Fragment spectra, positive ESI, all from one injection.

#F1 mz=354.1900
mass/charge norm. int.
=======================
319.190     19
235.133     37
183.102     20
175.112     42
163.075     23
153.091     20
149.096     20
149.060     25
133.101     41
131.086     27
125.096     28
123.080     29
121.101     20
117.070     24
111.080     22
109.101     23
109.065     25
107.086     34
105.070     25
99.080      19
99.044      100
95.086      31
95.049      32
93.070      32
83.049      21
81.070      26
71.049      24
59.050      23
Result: Tentative formulas, best first: C18H28NO6+ (score 0.65, explains 100%). Under C18H28NO6+: assigned ions: 235.133 C14H19O3+, 183.102 C10H15O3+, 175.112 C12H15O+, 163.075 C10H11O2+, 153.091 C9H13O2+, 149.096 C10H13O+, 149.060 C9H9O2+, 133.101 C10H13+, 131.086 C10H11+, 125.096 C8H13O+, 123.080 C8H11O+, 121.101 C9H13+, 117.070 C9H9+, 111.080 C7H11O+, 109.101 C8H13+, 109.065 C7H9O+, 107.086 C8H11+, 105.070 C8H9+, 99.080 C6H11O+, 99.044 C5H7O2+, 95.086 C7H11+, 95.049 C6H7O+, 93.070 C7H9+, 83.049 C5H7O+, 81.070 C6H9+, 71.049 C4H7O+, 59.050 C3H7O+. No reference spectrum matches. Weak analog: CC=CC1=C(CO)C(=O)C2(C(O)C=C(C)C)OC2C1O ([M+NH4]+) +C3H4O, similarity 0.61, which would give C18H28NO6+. It comes off at 187 s.

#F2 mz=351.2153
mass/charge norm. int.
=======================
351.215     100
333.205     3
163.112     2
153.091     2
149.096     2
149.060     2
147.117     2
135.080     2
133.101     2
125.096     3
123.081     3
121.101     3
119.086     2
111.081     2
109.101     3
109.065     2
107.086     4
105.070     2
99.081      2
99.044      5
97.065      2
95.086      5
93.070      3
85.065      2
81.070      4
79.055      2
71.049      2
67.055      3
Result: Ion formula probably C18H32NaO5+. It comes off at 187 s.
Assigned peaks: m/z 67.055 C5H7+; m/z 71.049 C4H7O+; m/z 79.055 C6H7+; m/z 81.070 C6H9+; m/z 85.065 C5H9O+; m/z 93.070 C7H9+; m/z 95.086 C7H11+; m/z 97.065 C6H9O+; m/z 99.044 C5H7O2+; m/z 99.081 C6H11O+; m/z 105.070 C8H9+; m/z 107.086 C8H11+; m/z 109.065 C7H9O+; m/z 109.101 C8H13+; m/z 111.081 C7H11O+; m/z 119.086 C9H11+; m/z 121.101 C9H13+; m/z 123.081 C8H11O+; m/z 125.096 C8H13O+; m/z 133.101 C10H13+; m/z 135.080 C9H11O+; m/z 147.117 C11H15+; m/z 149.060 C9H9O2+; m/z 149.096 C10H13O+; m/z 153.091 C9H13O2+ loss of C9H19NaO3; m/z 163.112 C11H15O+ loss of C7H17NaO4; m/z 333.205 C18H30NaO4+ loss of H2O; m/z 351.215 precursor

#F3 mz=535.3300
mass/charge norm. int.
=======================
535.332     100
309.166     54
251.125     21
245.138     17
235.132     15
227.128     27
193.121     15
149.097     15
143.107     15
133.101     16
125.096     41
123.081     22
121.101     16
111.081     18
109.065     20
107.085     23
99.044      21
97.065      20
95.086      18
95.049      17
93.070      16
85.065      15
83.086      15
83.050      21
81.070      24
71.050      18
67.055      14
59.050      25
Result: By mass alone: 133.101 C10H13+, 121.101 C9H13+, 107.085 C8H11+, 95.086 C7H11+, 93.070 C7H9+, 83.086 C6H11+, 81.070 C6H9+, 67.055 C5H7+, 59.050 C3H7O+. Formula: undetermined. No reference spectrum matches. It comes off at 187 s.

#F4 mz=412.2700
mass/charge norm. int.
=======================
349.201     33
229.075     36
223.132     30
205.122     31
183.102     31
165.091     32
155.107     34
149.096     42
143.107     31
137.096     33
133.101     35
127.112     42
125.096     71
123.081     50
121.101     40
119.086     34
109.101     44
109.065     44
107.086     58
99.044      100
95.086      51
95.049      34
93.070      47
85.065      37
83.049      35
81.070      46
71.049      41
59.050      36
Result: Tentative formulas, best first: C22H38NO6+ (score 0.62, explains 96%). Under C22H38NO6+: fragment formulas: 349.201 C20H29O5+, 223.132 C13H19O3+, 205.122 C13H17O2+, 183.102 C10H15O3+, 165.091 C10H13O2+, 155.107 C9H15O2+, 149.096 C10H13O+, 143.107 C8H15O2+, 137.096 C9H13O+, 133.101 C10H13+, 127.112 C8H15O+, 125.096 C8H13O+, 123.081 C8H11O+, 121.101 C9H13+, 119.086 C9H11+, 109.101 C8H13+, 109.065 C7H9O+, 107.086 C8H11+, 99.044 C5H7O2+, 95.086 C7H11+, 95.049 C6H7O+, 93.070 C7H9+, 85.065 C5H9O+, 83.049 C5H7O+, 81.070 C6H9+, 71.049 C4H7O+, 59.050 C3H7O+. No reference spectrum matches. It comes off at 188 s.

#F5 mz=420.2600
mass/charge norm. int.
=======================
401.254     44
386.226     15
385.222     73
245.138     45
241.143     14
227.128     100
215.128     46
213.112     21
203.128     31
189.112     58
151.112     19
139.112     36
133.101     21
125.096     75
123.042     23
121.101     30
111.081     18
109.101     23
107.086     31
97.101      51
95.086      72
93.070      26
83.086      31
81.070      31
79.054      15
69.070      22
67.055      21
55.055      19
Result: Ion formula probably C20H38NO8+. It comes off at 188 s.
Assigned peaks: m/z 55.055 C4H7+; m/z 67.055 C5H7+; m/z 69.070 C5H9+; m/z 79.054 C6H7+; m/z 81.070 C6H9+; m/z 83.086 C6H11+; m/z 93.070 C7H9+; m/z 95.086 C7H11+; m/z 97.101 C7H13+; m/z 107.086 C8H11+; m/z 109.101 C8H13+; m/z 111.081 C7H11O+; m/z 121.101 C9H13+; m/z 125.096 C8H13O+; m/z 133.101 C10H13+; m/z 139.112 C9H15O+; m/z 151.112 C10H15O+; m/z 189.112 C9H17O4+; m/z 203.128 C10H19O4+; m/z 213.112 C11H17O4+; m/z 215.128 C11H19O4+; m/z 227.128 C12H19O4+ loss of C8H19NO4; m/z 241.143 C13H21O4+ loss of C7H17NO4; m/z 245.138 C12H21O5+ loss of C8H17NO3; m/z 385.222 C20H33O7+ loss of H2O + NH3

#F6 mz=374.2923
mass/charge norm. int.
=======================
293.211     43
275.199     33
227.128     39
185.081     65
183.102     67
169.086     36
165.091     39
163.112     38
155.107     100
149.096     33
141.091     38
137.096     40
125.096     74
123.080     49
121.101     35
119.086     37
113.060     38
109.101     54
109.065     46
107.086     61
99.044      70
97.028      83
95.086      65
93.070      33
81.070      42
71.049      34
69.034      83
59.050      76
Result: Ion formula probably C20H40NO5+. It comes off at 188 s.
Assigned peaks: m/z 59.050 C3H7O+; m/z 69.034 C4H5O+; m/z 71.049 C4H7O+; m/z 81.070 C6H9+; m/z 93.070 C7H9+; m/z 95.086 C7H11+; m/z 97.028 C5H5O2+; m/z 99.044 C5H7O2+; m/z 107.086 C8H11+; m/z 109.065 C7H9O+; m/z 109.101 C8H13+; m/z 113.060 C6H9O2+; m/z 119.086 C9H11+; m/z 121.101 C9H13+; m/z 123.080 C8H11O+; m/z 125.096 C8H13O+; m/z 137.096 C9H13O+; m/z 141.091 C8H13O2+; m/z 149.096 C10H13O+; m/z 155.107 C9H15O2+; m/z 163.112 C11H15O+; m/z 165.091 C10H13O2+; m/z 169.086 C9H13O3+; m/z 183.102 C10H15O3+ loss of C10H25NO2; m/z 185.081 C9H13O4+ loss of C11H27NO; m/z 275.199 C18H27O2+ loss of C2H13NO3; m/z 293.211 C18H29O3+ loss of C2H11NO2

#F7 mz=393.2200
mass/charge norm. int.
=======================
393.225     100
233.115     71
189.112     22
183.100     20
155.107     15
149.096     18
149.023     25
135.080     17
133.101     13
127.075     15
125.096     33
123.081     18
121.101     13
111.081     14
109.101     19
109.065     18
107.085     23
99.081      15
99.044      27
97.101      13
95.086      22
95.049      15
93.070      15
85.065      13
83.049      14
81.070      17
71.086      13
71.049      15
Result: By mass alone: 133.101 C10H13+, 121.101 C9H13+, 109.101 C8H13+, 107.085 C8H11+, 97.101 C7H13+, 95.086 C7H11+, 93.070 C7H9+, 81.070 C6H9+, 71.086 C5H11+. Formula: undetermined. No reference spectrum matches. It comes off at 188 s.

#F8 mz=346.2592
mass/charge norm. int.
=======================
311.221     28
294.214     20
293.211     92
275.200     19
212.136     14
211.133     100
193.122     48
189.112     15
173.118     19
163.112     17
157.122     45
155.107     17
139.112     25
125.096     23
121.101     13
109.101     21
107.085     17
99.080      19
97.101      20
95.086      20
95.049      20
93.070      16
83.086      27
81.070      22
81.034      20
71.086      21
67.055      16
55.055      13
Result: C18H36NO5+; most likely C18H32O5 as [M+NH4]+. No structure assigned. It comes off at 189 s.
Assigned peaks: m/z 55.055 C4H7+; m/z 67.055 C5H7+; m/z 71.086 C5H11+; m/z 81.034 C5H5O+; m/z 81.070 C6H9+; m/z 83.086 C6H11+; m/z 93.070 C7H9+; m/z 95.049 C6H7O+; m/z 95.086 C7H11+; m/z 97.101 C7H13+; m/z 99.080 C6H11O+; m/z 107.085 C8H11+; m/z 109.101 C8H13+; m/z 121.101 C9H13+; m/z 125.096 C8H13O+; m/z 139.112 C9H15O+; m/z 155.107 C9H15O2+ loss of C9H21NO3; m/z 157.122 C9H17O2+ loss of C9H19NO3; m/z 163.112 C11H15O+ loss of C7H21NO4; m/z 173.118 C9H17O3+ loss of C9H19NO2; m/z 189.112 C9H17O4+ loss of C9H19NO; m/z 275.200 C18H27O2+ loss of H9NO3; m/z 293.211 C18H29O3+ loss of 2 H2O + NH3; m/z 311.221 C18H31O4+ loss of H2O + NH3

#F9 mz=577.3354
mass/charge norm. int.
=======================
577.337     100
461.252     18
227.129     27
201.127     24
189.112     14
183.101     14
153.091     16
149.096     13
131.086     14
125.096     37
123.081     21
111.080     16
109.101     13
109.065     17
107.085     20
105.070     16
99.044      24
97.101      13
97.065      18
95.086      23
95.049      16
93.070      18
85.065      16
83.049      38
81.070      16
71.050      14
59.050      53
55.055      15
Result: Composition C32H49O9+; not identified further. A better scan would help confirm this. It comes off at 189 s.
Assigned peaks: m/z 55.055 C4H7+; m/z 59.050 C3H7O+; m/z 71.050 C4H7O+; m/z 81.070 C6H9+; m/z 83.049 C5H7O+; m/z 85.065 C5H9O+; m/z 93.070 C7H9+; m/z 95.049 C6H7O+; m/z 95.086 C7H11+; m/z 97.065 C6H9O+; m/z 97.101 C7H13+; m/z 99.044 C5H7O2+; m/z 105.070 C8H9+; m/z 107.085 C8H11+; m/z 109.065 C7H9O+; m/z 109.101 C8H13+; m/z 111.080 C7H11O+; m/z 123.081 C8H11O+; m/z 125.096 C8H13O+; m/z 131.086 C10H11+; m/z 149.096 C10H13O+; m/z 153.091 C9H13O2+; m/z 183.101 C10H15O3+; m/z 189.112 C9H17O4+; m/z 201.127 C14H17O+; m/z 227.129 C12H19O4+; m/z 461.252 C26H37O7+ loss of C6H12O2; m/z 577.337 precursor

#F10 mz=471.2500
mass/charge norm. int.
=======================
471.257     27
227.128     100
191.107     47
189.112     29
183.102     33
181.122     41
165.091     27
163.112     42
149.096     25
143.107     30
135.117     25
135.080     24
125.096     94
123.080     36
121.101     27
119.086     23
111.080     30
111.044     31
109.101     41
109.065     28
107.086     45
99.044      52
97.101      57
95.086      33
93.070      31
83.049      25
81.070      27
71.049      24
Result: By mass alone: 135.117 C10H15+, 121.101 C9H13+, 119.086 C9H11+, 109.101 C8H13+, 107.086 C8H11+, 97.101 C7H13+, 95.086 C7H11+, 93.070 C7H9+, 81.070 C6H9+. Tentative formulas, best first: C24H40O7P+ (score 0.25, explains 100%). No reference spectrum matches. It comes off at 189 s.

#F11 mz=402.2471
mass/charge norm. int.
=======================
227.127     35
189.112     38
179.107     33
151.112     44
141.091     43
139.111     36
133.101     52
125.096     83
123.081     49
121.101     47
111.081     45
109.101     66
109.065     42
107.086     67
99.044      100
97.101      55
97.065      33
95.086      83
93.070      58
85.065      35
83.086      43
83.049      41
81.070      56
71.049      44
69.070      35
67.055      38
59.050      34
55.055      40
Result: Ion formula probably C20H36NO7+. This ion alone may not settle the call. It comes off at 189 s.
Assigned peaks: m/z 55.055 C4H7+; m/z 59.050 C3H7O+; m/z 67.055 C5H7+; m/z 69.070 C5H9+; m/z 71.049 C4H7O+; m/z 81.070 C6H9+; m/z 83.049 C5H7O+; m/z 83.086 C6H11+; m/z 85.065 C5H9O+; m/z 93.070 C7H9+; m/z 95.086 C7H11+; m/z 97.065 C6H9O+; m/z 97.101 C7H13+; m/z 99.044 C5H7O2+; m/z 107.086 C8H11+; m/z 109.065 C7H9O+; m/z 109.101 C8H13+; m/z 111.081 C7H11O+; m/z 121.101 C9H13+; m/z 123.081 C8H11O+; m/z 125.096 C8H13O+; m/z 133.101 C10H13+; m/z 139.111 C9H15O+; m/z 141.091 C8H13O2+; m/z 151.112 C10H15O+; m/z 179.107 C11H15O2+; m/z 189.112 C9H17O4+; m/z 227.127 C12H19O4+ loss of C8H17NO3

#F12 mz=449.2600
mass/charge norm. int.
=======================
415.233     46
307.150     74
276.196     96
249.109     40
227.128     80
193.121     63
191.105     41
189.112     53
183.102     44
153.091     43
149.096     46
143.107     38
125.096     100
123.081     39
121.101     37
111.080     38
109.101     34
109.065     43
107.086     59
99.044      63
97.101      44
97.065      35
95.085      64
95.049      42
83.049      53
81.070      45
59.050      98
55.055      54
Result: By mass alone: 121.101 C9H13+, 109.101 C8H13+, 107.086 C8H11+, 97.101 C7H13+, 95.085 C7H11+, 81.070 C6H9+, 59.050 C3H7O+, 55.055 C4H7+. Formula: undetermined. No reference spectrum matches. It comes off at 189 s.

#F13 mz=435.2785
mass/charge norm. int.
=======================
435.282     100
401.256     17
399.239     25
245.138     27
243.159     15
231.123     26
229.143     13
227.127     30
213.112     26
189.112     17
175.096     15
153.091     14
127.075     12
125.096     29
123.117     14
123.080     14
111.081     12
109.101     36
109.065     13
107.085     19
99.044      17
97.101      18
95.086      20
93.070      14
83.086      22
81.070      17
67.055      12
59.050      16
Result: By mass alone: 123.117 C9H15+, 109.101 C8H13+, 107.085 C8H11+, 97.101 C7H13+, 95.086 C7H11+, 93.070 C7H9+, 83.086 C6H11+, 81.070 C6H9+, 67.055 C5H7+, 59.050 C3H7O+. Formula: undetermined. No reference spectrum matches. It comes off at 190 s.

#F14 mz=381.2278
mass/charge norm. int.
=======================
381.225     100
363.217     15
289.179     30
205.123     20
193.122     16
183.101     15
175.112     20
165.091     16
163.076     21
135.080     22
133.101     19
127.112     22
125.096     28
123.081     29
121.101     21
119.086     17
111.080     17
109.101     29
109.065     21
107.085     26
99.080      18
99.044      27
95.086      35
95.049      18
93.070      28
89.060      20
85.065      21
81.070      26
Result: Ion formula probably C21H33O6+. It comes off at 190 s.
Assigned peaks: m/z 81.070 C6H9+; m/z 85.065 C5H9O+; m/z 93.070 C7H9+; m/z 95.049 C6H7O+; m/z 95.086 C7H11+; m/z 99.044 C5H7O2+; m/z 99.080 C6H11O+; m/z 107.085 C8H11+; m/z 109.065 C7H9O+; m/z 109.101 C8H13+; m/z 111.080 C7H11O+; m/z 119.086 C9H11+; m/z 121.101 C9H13+; m/z 123.081 C8H11O+; m/z 125.096 C8H13O+; m/z 127.112 C8H15O+; m/z 133.101 C10H13+; m/z 135.080 C9H11O+; m/z 163.076 C10H11O2+; m/z 165.091 C10H13O2+; m/z 175.112 C12H15O+; m/z 183.101 C10H15O3+ loss of C11H18O3; m/z 193.122 C12H17O2+ loss of C9H16O4; m/z 205.123 C13H17O2+ loss of C8H16O4; m/z 289.179 C18H25O3+ loss of C3H8O3; m/z 363.217 C21H31O5+ loss of H2O; m/z 381.225 precursor

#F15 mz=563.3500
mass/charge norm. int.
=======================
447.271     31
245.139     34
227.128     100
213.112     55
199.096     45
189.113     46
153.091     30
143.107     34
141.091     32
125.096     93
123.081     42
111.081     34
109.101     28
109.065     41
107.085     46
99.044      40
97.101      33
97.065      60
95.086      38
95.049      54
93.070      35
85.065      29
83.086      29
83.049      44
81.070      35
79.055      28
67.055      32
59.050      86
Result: By mass alone: 109.101 C8H13+, 107.085 C8H11+, 97.101 C7H13+, 95.086 C7H11+, 93.070 C7H9+, 83.086 C6H11+, 81.070 C6H9+, 79.055 C6H7+, 67.055 C5H7+, 59.050 C3H7O+. Tentative formulas, best first: C32H52O6P+ (score 0.37, explains 100%). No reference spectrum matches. It comes off at 191 s.

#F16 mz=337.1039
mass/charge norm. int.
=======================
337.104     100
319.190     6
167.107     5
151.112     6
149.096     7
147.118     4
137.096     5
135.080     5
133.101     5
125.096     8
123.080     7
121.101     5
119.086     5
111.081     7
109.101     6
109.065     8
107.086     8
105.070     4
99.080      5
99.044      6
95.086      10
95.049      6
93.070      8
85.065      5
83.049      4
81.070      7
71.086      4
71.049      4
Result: Ion formula probably C15H22KO6+. A better scan would help confirm this. It comes off at 191 s.
Assigned peaks: m/z 71.049 C4H7O+; m/z 71.086 C5H11+; m/z 81.070 C6H9+; m/z 83.049 C5H7O+; m/z 85.065 C5H9O+; m/z 93.070 C7H9+; m/z 95.049 C6H7O+; m/z 95.086 C7H11+; m/z 99.044 C5H7O2+; m/z 99.080 C6H11O+; m/z 105.070 C8H9+; m/z 107.086 C8H11+; m/z 109.065 C7H9O+; m/z 109.101 C8H13+; m/z 111.081 C7H11O+; m/z 119.086 C9H11+; m/z 121.101 C9H13+; m/z 123.080 C8H11O+; m/z 125.096 C8H13O+; m/z 133.101 C10H13+; m/z 135.080 C9H11O+; m/z 137.096 C9H13O+; m/z 147.118 C11H15+ loss of C4H7KO6; m/z 149.096 C10H13O+ loss of C5H9KO5; m/z 151.112 C10H15O+ loss of C5H7KO5; m/z 167.107 C10H15O2+ loss of C5H7KO4; m/z 337.104 precursor

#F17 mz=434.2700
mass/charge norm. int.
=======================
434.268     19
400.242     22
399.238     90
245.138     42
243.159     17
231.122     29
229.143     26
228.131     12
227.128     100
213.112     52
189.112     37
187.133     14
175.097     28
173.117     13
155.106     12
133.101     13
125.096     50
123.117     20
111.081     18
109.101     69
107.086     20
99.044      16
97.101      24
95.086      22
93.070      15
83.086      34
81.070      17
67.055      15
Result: By mass alone: 133.101 C10H13+, 123.117 C9H15+, 109.101 C8H13+, 107.086 C8H11+, 97.101 C7H13+, 95.086 C7H11+, 93.070 C7H9+, 83.086 C6H11+, 81.070 C6H9+, 67.055 C5H7+. Formula: undetermined. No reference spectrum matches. It comes off at 191 s.

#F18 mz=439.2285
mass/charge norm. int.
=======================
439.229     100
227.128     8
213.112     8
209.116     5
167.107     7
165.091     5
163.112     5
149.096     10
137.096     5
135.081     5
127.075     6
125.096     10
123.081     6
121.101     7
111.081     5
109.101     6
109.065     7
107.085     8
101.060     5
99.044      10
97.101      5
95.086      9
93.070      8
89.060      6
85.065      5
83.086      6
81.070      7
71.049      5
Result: C21H36NaO8+; most likely C21H36O8 as [M+Na]+. No structure assigned. A better scan would help confirm this. It comes off at 191 s.
Assigned peaks: m/z 71.049 C4H7O+; m/z 81.070 C6H9+; m/z 83.086 C6H11+; m/z 85.065 C5H9O+; m/z 89.060 C4H9O2+; m/z 93.070 C7H9+; m/z 95.086 C7H11+; m/z 97.101 C7H13+; m/z 99.044 C5H7O2+; m/z 101.060 C5H9O2+; m/z 107.085 C8H11+; m/z 109.065 C7H9O+; m/z 109.101 C8H13+; m/z 111.081 C7H11O+; m/z 121.101 C9H13+; m/z 123.081 C8H11O+; m/z 125.096 C8H13O+; m/z 127.075 C7H11O2+; m/z 135.081 C9H11O+; m/z 137.096 C9H13O+; m/z 149.096 C10H13O+; m/z 163.112 C11H15O+; m/z 165.091 C10H13O2+; m/z 167.107 C10H15O2+; m/z 213.112 C11H17O4+; m/z 227.128 C12H19O4+; m/z 439.229 precursor

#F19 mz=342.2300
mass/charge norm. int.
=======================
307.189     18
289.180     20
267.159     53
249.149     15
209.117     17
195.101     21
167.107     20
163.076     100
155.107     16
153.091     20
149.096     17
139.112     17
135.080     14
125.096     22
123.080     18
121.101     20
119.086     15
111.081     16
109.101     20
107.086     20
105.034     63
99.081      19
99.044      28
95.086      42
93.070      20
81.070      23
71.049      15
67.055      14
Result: Ion formula probably C18H32NO5+. A better scan would help confirm this. It comes off at 192 s.
Assigned peaks: m/z 67.055 C5H7+; m/z 71.049 C4H7O+; m/z 81.070 C6H9+; m/z 93.070 C7H9+; m/z 95.086 C7H11+; m/z 99.044 C5H7O2+; m/z 99.081 C6H11O+; m/z 105.034 C7H5O+; m/z 107.086 C8H11+; m/z 109.101 C8H13+; m/z 111.081 C7H11O+; m/z 119.086 C9H11+; m/z 121.101 C9H13+; m/z 123.080 C8H11O+; m/z 125.096 C8H13O+; m/z 135.080 C9H11O+; m/z 139.112 C9H15O+; m/z 149.096 C10H13O+ loss of C8H19NO4; m/z 153.091 C9H13O2+ loss of C9H19NO3; m/z 155.107 C9H15O2+ loss of C9H17NO3; m/z 163.076 C10H11O2+ loss of C8H21NO3; m/z 167.107 C10H15O2+ loss of C8H17NO3; m/z 195.101 C11H15O3+ loss of C7H17NO2; m/z 209.117 C12H17O3+ loss of C6H15NO2; m/z 249.149 C15H21O3+ loss of C3H11NO2; m/z 267.159 C15H23O4+ loss of C3H9NO; m/z 289.180 C18H25O3+ loss of 2 H2O + NH3; m/z 307.189 C18H27O4+ loss of H2O + NH3

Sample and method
Source: Homo sapiens
Acquired on: Q Exactive
This injection: time: day 5; method: C18 reverse phase, positive ESI, Q Exactive; material: arm skin swab; extract: ethanol-water (9:1)
MassIVE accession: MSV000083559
